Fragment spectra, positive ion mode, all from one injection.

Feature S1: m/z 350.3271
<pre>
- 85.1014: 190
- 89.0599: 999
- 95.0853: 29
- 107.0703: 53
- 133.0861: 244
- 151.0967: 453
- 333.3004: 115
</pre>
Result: [M+NH4]+ of C19H40O4; a weak lead is 2-[2-(2-tridecoxyethoxy)ethoxy]ethanol, CCCCCCCCCCCCCOCCOCCOCCO or something close to it. Likely class: Organooxygen compounds. tR 419 s.
Structure candidates for C19H40O4 [M+NH4]+, most likely first: 2-[2-(2-tridecoxyethoxy)ethoxy]ethanol, CCCCCCCCCCCCCOCCOCCOCCO: 0.56; 2-[2-[2-(11-methyldodecoxy)ethoxy]ethoxy]ethanol, CC(C)CCCCCCCCCCOCCOCCOCCO: 0.07; not listed: 0.37
Peaks: 85.1014 = C6H13+; 107.0703 = C4H11O3+; 151.0967 = C6H15O4+ (loss of C13H29N); 333.3004 = C19H41O4+ (loss of NH3)

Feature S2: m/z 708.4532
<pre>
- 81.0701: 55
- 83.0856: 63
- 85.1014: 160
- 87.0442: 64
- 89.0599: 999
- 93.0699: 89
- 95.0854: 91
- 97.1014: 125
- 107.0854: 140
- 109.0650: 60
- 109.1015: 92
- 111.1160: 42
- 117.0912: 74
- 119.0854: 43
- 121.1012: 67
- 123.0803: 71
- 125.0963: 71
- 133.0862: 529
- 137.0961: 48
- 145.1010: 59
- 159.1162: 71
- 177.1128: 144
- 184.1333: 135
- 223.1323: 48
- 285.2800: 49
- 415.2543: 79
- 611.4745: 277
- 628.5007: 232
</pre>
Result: [M+NH4]+ of C32H66O13S; a weak lead is CCCCCCCCCCCCCCOCCOCCOCCOCCOCCOCCOCCOCCOCCOS(=O)(=O)O or something close to it. tR 419 s.
Structure candidates for C32H66O13S [M+NH4]+, most likely first: CCCCCCCCCCCCCCOCCOCCOCCOCCOCCOCCOCCOCCOCCOS(=O)(=O)O: 0.55; not listed: 0.45
Peaks: 81.0701 = C6H9+; 83.0856 = C6H11+; 85.1014 = C6H13+; 87.0442 = C4H7O2+; 89.0599 = C4H9O2+; 93.0699 = C7H9+; 95.0854 = C7H11+; 97.1014 = C7H13+; 107.0854 = C8H11+; 109.0650 = C7H9O+; 109.1015 = C8H13+; 111.1160 = C8H15+; 117.0912 = C6H13O2+; 119.0854 = C9H11+; 137.0961 = C9H13O+; 145.1010 = C11H13+; 159.1162 = C12H15+; 177.1128 = C8H17O4+; 184.1333 = C10H18NO2+; 223.1323 = C13H19O3+; 285.2800 = C18H37O2+; 415.2543 = C18H39O10+; 611.4745 = C32H67O10+ (loss of H3NO3S)

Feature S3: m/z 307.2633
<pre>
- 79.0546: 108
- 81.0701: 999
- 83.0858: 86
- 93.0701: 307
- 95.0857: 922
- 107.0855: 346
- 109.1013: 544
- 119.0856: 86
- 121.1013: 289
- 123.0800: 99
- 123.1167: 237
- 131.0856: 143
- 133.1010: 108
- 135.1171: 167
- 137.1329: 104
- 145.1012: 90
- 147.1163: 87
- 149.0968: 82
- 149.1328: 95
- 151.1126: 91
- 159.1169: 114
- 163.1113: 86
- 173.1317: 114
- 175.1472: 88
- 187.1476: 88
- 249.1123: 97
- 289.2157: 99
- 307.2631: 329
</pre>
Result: Likely formula C20H34O2 ([M+H]+, ion C20H35O2+). Likely class: Fatty Acyls. tR 429 s.
Peaks: 79.0546 = C6H7+; 81.0701 = C6H9+; 83.0858 = C6H11+; 93.0701 = C7H9+; 95.0857 = C7H11+; 107.0855 = C8H11+; 109.1013 = C8H13+ (loss of C12H22O2); 119.0856 = C9H11+ (loss of C11H24O2); 123.1167 = C9H15+ (loss of C11H20O2); 131.0856 = C10H11+ (loss of C10H24O2); 135.1171 = C10H15+ (loss of C10H20O2); 137.1329 = C10H17+ (loss of C10H18O2); 145.1012 = C11H13+ (loss of C9H22O2); 147.1163 = C11H15+ (loss of C9H20O2); 149.0968 = C10H13O+ (loss of C10H22O); 149.1328 = C11H17+ (loss of C9H18O2); 151.1126 = C10H15O+ (loss of C10H20O); 159.1169 = C12H15+ (loss of C8H20O2); 163.1113 = C11H15O+ (loss of C9H20O); 307.2631 = precursor

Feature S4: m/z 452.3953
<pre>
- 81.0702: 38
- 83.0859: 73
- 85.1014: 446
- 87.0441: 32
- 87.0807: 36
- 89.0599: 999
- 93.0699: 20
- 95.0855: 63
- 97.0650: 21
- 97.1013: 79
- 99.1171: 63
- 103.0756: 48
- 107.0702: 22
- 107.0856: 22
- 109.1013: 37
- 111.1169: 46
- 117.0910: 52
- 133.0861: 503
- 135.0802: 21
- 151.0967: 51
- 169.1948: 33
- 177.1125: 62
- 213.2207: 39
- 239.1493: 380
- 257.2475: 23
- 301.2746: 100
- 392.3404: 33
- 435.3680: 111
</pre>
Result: [M+NH4]+ of C24H50O6; a weak lead is CCCCCCCCCCCCCCOCCOCCOCCOCCOCCO or something close to it. Likely class: Organooxygen compounds. tR 433 s.
Structure candidates for C24H50O6 [M+NH4]+, most likely first: CCCCCCCCCCCCCCOCCOCCOCCOCCOCCO: 0.67; not listed: 0.33
Peaks: 83.0859 = C6H11+; 85.1014 = C6H13+; 95.0855 = C7H11+; 97.1013 = C7H13+; 99.1171 = C7H15+; 103.0756 = C5H11O2+; 111.1169 = C8H15+; 117.0910 = C6H13O2+; 151.0967 = C6H15O4+; 239.1493 = C10H23O6+; 435.3680 = C24H51O6+ (loss of NH3)

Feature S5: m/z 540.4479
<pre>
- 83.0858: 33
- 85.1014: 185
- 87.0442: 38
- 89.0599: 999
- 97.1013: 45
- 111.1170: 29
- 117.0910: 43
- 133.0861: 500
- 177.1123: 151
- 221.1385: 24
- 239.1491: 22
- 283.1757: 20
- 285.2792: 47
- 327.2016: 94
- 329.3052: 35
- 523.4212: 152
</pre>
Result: [M+NH4]+ of C28H58O8; a weak lead is CCCCCCCCCCCCCCOCCOCCOCCOCCOCCOCCOCCO or something close to it. Likely class: Organooxygen compounds. tR 436 s.
Structure candidates for C28H58O8 [M+NH4]+, most likely first: CCCCCCCCCCCCCCOCCOCCOCCOCCOCCOCCOCCO: 0.53; not listed: 0.47
Peaks: 85.1014 = C6H13+; 97.1013 = C7H13+; 117.0910 = C6H13O2+; 285.2792 = C18H37O2+; 327.2016 = C14H31O8+; 523.4212 = C28H59O8+ (loss of NH3)

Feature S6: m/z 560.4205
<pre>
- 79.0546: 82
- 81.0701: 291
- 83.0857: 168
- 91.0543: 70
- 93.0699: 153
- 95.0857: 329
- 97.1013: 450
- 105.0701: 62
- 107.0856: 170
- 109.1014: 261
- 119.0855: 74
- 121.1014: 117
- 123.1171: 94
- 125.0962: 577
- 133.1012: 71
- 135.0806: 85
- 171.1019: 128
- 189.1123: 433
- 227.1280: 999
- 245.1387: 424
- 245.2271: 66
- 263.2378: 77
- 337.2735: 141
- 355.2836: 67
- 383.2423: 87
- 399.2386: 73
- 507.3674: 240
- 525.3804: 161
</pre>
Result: By mass alone: 171.1019 C9H15O3+, 123.1171 C9H15+, 119.0855 C9H11+, 109.1014 C8H13+, 107.0856 C8H11+, 105.0701 C8H9+, 97.1013 C7H13+, 95.0857 C7H11+, 93.0699 C7H9+, 91.0543 C7H7+, 83.0857 C6H11+, 81.0701 C6H9+, 79.0546 C6H7+. tR 423 s.

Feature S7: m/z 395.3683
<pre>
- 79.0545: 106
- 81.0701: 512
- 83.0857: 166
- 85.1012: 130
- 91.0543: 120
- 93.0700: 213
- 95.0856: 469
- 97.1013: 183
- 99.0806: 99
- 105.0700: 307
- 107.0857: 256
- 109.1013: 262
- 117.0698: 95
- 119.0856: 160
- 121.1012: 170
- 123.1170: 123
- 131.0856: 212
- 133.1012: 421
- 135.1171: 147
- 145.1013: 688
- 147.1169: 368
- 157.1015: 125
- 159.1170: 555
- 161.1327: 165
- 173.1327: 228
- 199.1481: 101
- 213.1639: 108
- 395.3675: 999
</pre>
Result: Likely formula C29H50O2 ([M+H-2H2O]+, ion C29H47+). Likely class: Steroids and steroid derivatives. tR 424 s.
Peaks: 79.0545 = C6H7+; 81.0701 = C6H9+; 83.0857 = C6H11+; 85.1012 = C6H13+; 91.0543 = C7H7+; 93.0700 = C7H9+; 95.0856 = C7H11+; 97.1013 = C7H13+; 105.0700 = C8H9+; 107.0857 = C8H11+; 109.1013 = C8H13+; 117.0698 = C9H9+; 119.0856 = C9H11+; 123.1170 = C9H15+; 131.0856 = C10H11+; 135.1171 = C10H15+; 145.1013 = C11H13+; 147.1169 = C11H15+; 157.1015 = C12H13+; 159.1170 = C12H15+; 161.1327 = C12H17+; 173.1327 = C13H17+; 199.1481 = C15H19+ (loss of C14H28); 213.1639 = C16H21+ (loss of C13H26); 395.3675 = precursor

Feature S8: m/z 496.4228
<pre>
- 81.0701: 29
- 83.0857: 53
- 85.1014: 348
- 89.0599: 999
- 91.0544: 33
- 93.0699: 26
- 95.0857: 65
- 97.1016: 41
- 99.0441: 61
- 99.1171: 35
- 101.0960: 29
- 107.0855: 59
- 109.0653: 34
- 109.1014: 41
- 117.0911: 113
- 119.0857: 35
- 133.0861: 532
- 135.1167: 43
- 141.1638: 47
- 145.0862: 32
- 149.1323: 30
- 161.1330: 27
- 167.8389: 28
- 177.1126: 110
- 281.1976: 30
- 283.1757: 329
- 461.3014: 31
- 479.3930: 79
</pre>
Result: [M+NH4]+ of C26H54O7; a weak lead is 3,6,9,12,15,18-Hexaoxadotriacontan-1-ol, CCCCCCCCCCCCCCOCCOCCOCCOCCOCCOCCO or something close to it. Likely class: Organooxygen compounds. tR 433 s.
Structure candidates for C26H54O7 [M+NH4]+, most likely first: 3,6,9,12,15,18-Hexaoxadotriacontan-1-ol, CCCCCCCCCCCCCCOCCOCCOCCOCCOCCOCCO: 0.56; not listed: 0.44
Peaks: 83.0857 = C6H11+; 85.1014 = C6H13+; 95.0857 = C7H11+; 97.1016 = C7H13+; 99.0441 = C5H7O2+; 107.0855 = C8H11+; 109.1014 = C8H13+; 117.0911 = C6H13O2+; 135.1167 = C10H15+; 141.1638 = C10H21+; 283.1757 = C12H27O7+; 479.3930 = C26H55O7+ (loss of NH3)

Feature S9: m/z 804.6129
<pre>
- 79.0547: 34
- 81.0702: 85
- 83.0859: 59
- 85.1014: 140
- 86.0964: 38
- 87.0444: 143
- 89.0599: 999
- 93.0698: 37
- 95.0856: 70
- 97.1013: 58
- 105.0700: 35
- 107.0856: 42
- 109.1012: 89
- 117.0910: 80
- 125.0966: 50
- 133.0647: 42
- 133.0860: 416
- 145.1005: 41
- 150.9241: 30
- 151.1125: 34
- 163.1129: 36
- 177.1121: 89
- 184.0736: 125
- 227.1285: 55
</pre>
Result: By mass alone: 117.0910 C6H13O2+, 109.1012 C8H13+, 97.1013 C7H13+, 95.0856 C7H11+, 89.0599 C4H9O2+, 87.0444 C4H7O2+, 85.1014 C6H13+, 83.0859 C6H11+, 81.0702 C6H9+. Commonly read as 89.0599 (polyethylene glycol unit), though other structures fit. tR 428 s.

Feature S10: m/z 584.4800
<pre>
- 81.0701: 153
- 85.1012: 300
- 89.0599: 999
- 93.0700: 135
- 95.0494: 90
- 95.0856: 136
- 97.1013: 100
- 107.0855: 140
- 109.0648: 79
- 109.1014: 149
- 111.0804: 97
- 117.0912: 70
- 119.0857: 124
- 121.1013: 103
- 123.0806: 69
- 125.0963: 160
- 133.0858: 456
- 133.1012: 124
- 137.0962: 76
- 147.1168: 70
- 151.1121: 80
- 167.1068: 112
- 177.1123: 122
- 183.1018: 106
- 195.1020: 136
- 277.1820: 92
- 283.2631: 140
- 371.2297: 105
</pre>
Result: By mass alone: 151.1121 C10H15O+, 147.1168 C11H15+, 137.0962 C9H13O+, 119.0857 C9H11+, 117.0912 C6H13O2+, 109.1014 C8H13+, 109.0648 C7H9O+, 107.0855 C8H11+, 97.1013 C7H13+, 95.0856 C7H11+, 95.0494 C6H7O+, 93.0700 C7H9+, 89.0599 C4H9O2+, 85.1012 C6H13+, 81.0701 C6H9+. Commonly read as 89.0599 (polyethylene glycol unit), though other structures fit. tR 430 s.

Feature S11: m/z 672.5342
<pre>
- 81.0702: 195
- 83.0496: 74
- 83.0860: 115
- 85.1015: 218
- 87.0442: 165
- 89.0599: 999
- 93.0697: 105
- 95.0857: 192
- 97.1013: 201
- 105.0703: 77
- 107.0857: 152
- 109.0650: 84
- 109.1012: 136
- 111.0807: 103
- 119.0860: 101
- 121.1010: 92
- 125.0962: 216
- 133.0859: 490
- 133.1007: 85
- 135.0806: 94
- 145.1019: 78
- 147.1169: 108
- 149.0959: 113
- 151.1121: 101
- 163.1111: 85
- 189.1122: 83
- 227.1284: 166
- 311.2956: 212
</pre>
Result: By mass alone: 151.1121 C10H15O+, 147.1169 C11H15+, 145.1019 C11H13+, 119.0860 C9H11+, 111.0807 C7H11O+, 109.1012 C8H13+, 109.0650 C7H9O+, 107.0857 C8H11+, 105.0703 C8H9+, 97.1013 C7H13+, 95.0857 C7H11+, 93.0697 C7H9+, 89.0599 C4H9O2+, 87.0442 C4H7O2+, 85.1015 C6H13+, 83.0860 C6H11+, 83.0496 C5H7O+, 81.0702 C6H9+. Commonly read as 89.0599 (polyethylene glycol unit), though other structures fit. tR 434 s.

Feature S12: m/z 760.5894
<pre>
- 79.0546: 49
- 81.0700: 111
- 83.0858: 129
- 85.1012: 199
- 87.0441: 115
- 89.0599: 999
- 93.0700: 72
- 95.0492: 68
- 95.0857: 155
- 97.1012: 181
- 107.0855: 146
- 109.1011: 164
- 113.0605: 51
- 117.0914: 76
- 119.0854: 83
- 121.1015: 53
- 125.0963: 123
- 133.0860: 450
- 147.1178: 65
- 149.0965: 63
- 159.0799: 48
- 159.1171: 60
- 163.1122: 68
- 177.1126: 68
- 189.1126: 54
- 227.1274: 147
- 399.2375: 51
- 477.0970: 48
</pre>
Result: Likely formula C42H79O8P ([M+NH4]+, ion C42H83NO8P+). This scan alone may not settle the call. tR 430 s.
Structure candidates for C42H79O8P [M+NH4]+, most likely first: CCCCCCCCC=CCCCCCCCC(=O)OCC(COP(=O)(O)OCCC)OC(=O)CCCCCCCC=CCCCCCCCC: 0.11; CCCCCCCCCC=CCCCCCCCC(=O)OCC(COP(=O)(O)OC)OC(=O)CCCCCCCC=CCCCCCCCCC: 0.06; not listed: 0.83
Peaks: 79.0546 = C6H7+; 81.0700 = C6H9+; 83.0858 = C6H11+; 85.1012 = C6H13+; 87.0441 = C4H7O2+; 93.0700 = C7H9+; 95.0492 = C6H7O+; 95.0857 = C7H11+; 97.1012 = C7H13+; 107.0855 = C8H11+; 109.1011 = C8H13+; 113.0605 = C6H9O2+; 117.0914 = C6H13O2+; 119.0854 = C9H11+; 147.1178 = C11H15+; 149.0965 = C10H13O+; 159.0799 = C11H11O+; 159.1171 = C12H15+; 163.1122 = C11H15O+; 189.1126 = C9H17O4+; 227.1274 = C12H19O4+

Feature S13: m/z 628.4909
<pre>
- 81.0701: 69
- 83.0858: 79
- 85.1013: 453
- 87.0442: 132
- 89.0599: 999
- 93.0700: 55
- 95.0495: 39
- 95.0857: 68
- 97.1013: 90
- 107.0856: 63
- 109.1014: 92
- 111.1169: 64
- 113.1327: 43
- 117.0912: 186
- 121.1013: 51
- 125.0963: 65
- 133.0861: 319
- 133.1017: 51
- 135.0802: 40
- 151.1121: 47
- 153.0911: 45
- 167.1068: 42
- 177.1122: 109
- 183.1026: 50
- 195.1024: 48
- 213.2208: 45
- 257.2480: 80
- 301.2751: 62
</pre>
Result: By mass alone: 117.0912 C6H13O2+, 111.1169 C8H15+, 109.1014 C8H13+, 107.0856 C8H11+, 97.1013 C7H13+, 95.0857 C7H11+, 93.0700 C7H9+, 89.0599 C4H9O2+, 87.0442 C4H7O2+, 85.1013 C6H13+, 83.0858 C6H11+, 81.0701 C6H9+. Commonly read as 89.0599 (polyethylene glycol unit), though other structures fit. tR 421 s.

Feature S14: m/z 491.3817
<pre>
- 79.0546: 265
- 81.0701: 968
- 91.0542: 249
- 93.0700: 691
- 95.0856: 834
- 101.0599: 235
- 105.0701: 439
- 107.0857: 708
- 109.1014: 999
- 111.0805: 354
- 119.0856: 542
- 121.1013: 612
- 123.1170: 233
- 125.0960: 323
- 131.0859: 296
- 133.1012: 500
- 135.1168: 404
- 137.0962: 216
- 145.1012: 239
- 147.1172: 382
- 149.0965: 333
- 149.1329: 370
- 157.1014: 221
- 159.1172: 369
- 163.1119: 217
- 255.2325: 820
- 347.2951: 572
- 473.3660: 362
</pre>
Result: By mass alone: 163.1119 C11H15O+, 159.1172 C12H15+, 157.1014 C12H13+, 149.1329 C11H17+, 149.0965 C10H13O+, 147.1172 C11H15+, 145.1012 C11H13+, 137.0962 C9H13O+, 135.1168 C10H15+, 131.0859 C10H11+, 123.1170 C9H15+, 119.0856 C9H11+, 111.0805 C7H11O+, 109.1014 C8H13+, 107.0857 C8H11+, 105.0701 C8H9+, 101.0599 C5H9O2+, 95.0856 C7H11+, 93.0700 C7H9+, 91.0542 C7H7+, 81.0701 C6H9+, 79.0546 C6H7+. Commonly read as 91.0542 (benzyl or tropylium), though other structures fit. tR 425 s.

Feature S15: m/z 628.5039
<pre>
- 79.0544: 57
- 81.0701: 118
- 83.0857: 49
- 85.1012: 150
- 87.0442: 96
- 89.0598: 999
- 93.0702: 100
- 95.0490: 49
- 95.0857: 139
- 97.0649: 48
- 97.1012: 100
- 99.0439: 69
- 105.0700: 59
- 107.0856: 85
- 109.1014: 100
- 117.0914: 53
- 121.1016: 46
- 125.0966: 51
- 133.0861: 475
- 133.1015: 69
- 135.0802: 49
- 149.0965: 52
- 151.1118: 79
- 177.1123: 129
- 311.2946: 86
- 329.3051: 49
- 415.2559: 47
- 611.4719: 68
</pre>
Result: Likely formula C32H66O10 ([M+NH4]+, ion C32H70NO10+). Likely class: Organooxygen compounds. This scan alone may not settle the call. tR 435 s.
Structure candidates for C32H66O10 [M+NH4]+, most likely first: CCCCCCCCCCCCCCOCCOCCOCCOCCOCCOCCOCCOCCOCCO: 0.45; not listed: 0.55
Peaks: 79.0544 = C6H7+; 81.0701 = C6H9+; 83.0857 = C6H11+; 85.1012 = C6H13+; 87.0442 = C4H7O2+; 89.0598 = C4H9O2+; 93.0702 = C7H9+; 95.0490 = C6H7O+; 95.0857 = C7H11+; 97.0649 = C6H9O+; 97.1012 = C7H13+; 99.0439 = C5H7O2+; 105.0700 = C8H9+; 107.0856 = C8H11+; 109.1014 = C8H13+; 117.0914 = C6H13O2+; 149.0965 = C10H13O+; 151.1118 = C10H15O+; 177.1123 = C8H17O4+; 311.2946 = C20H39O2+; 329.3051 = C20H41O3+; 415.2559 = C18H39O10+; 611.4719 = C32H67O10+ (loss of NH3)

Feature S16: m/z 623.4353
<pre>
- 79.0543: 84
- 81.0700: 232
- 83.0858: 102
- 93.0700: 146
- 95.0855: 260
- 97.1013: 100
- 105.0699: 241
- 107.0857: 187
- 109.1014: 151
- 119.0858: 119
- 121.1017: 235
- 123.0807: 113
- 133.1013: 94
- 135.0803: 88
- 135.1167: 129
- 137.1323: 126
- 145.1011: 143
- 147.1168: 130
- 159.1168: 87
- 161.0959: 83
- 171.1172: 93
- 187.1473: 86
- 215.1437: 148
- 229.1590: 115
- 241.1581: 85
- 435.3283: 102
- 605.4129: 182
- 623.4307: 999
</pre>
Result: By mass alone: 171.1172 C13H15+, 159.1168 C12H15+, 147.1168 C11H15+, 145.1011 C11H13+, 137.1323 C10H17+, 135.1167 C10H15+, 119.0858 C9H11+, 109.1014 C8H13+, 107.0857 C8H11+, 105.0699 C8H9+, 97.1013 C7H13+, 95.0855 C7H11+, 93.0700 C7H9+, 83.0858 C6H11+, 81.0700 C6H9+, 79.0543 C6H7+. tR 424 s.

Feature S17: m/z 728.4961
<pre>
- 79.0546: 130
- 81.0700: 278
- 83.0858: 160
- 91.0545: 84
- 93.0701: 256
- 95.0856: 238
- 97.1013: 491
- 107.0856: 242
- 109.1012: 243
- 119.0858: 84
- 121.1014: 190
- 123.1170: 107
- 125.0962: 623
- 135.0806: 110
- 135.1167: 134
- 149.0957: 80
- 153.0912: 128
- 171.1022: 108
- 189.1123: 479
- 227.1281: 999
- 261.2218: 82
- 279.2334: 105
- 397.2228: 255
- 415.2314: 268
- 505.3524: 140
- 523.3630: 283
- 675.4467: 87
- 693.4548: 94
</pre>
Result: Ion formula probably C39H70NO11+. tR 436 s.
Peaks: 79.0546 = C6H7+; 81.0700 = C6H9+; 83.0858 = C6H11+; 91.0545 = C7H7+; 93.0701 = C7H9+; 95.0856 = C7H11+; 97.1013 = C7H13+; 107.0856 = C8H11+; 109.1012 = C8H13+; 119.0858 = C9H11+; 123.1170 = C9H15+; 135.1167 = C10H15+; 149.0957 = C10H13O+; 153.0912 = C9H13O2+; 171.1022 = C9H15O3+; 189.1123 = C9H17O4+; 227.1281 = C12H19O4+; 261.2218 = C18H29O+; 279.2334 = C18H31O2+; 397.2228 = C21H33O7+; 415.2314 = C21H35O8+; 505.3524 = C30H49O6+; 523.3630 = C30H51O7+; 675.4467 = C39H63O9+ (loss of 2 H2O + NH3); 693.4548 = C39H65O10+ (loss of H2O + NH3)

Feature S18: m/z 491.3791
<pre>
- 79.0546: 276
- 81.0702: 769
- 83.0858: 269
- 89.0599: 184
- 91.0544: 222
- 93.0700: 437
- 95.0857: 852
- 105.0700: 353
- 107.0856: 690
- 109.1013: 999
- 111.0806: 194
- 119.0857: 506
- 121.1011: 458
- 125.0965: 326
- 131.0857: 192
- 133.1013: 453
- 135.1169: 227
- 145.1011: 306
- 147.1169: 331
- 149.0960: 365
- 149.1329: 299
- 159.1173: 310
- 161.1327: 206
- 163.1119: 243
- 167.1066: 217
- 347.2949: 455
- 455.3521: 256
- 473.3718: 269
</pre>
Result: Formula candidates: C24H51N4O6+ 0.15. By mass alone: 163.1119 C11H15O+, 161.1327 C12H17+, 159.1173 C12H15+, 149.1329 C11H17+, 147.1169 C11H15+, 145.1011 C11H13+, 135.1169 C10H15+, 131.0857 C10H11+, 119.0857 C9H11+, 111.0806 C7H11O+, 109.1013 C8H13+, 107.0856 C8H11+, 105.0700 C8H9+, 95.0857 C7H11+, 93.0700 C7H9+, 91.0544 C7H7+, 89.0599 C4H9O2+, 83.0858 C6H11+, 81.0702 C6H9+, 79.0546 C6H7+. Commonly read as 91.0544 (benzyl or tropylium), 89.0599 (polyethylene glycol unit), though other structures fit. tR 422 s.

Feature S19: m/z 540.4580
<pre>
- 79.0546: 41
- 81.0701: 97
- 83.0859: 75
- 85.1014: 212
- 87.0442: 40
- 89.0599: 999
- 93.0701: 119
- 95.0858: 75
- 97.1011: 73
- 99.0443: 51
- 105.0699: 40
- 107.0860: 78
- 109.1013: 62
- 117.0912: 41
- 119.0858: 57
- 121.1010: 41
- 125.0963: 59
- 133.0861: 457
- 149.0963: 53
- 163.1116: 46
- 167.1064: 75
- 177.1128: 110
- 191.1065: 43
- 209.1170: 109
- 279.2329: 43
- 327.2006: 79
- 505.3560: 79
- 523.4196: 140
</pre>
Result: By mass alone: 149.0963 C10H13O+, 119.0858 C9H11+, 109.1013 C8H13+, 107.0860 C8H11+, 99.0443 C5H7O2+, 97.1011 C7H13+, 95.0858 C7H11+, 93.0701 C7H9+, 89.0599 C4H9O2+, 85.1014 C6H13+, 83.0859 C6H11+, 81.0701 C6H9+. Commonly read as 89.0599 (polyethylene glycol unit), though other structures fit. tR 418 s.

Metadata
Species named by the depositors: Homo sapiens
Mass spectrometer: Q Exactive
Setting: house
Material: surface swab
Extract: ethanol
Title: Homechem LCMS data
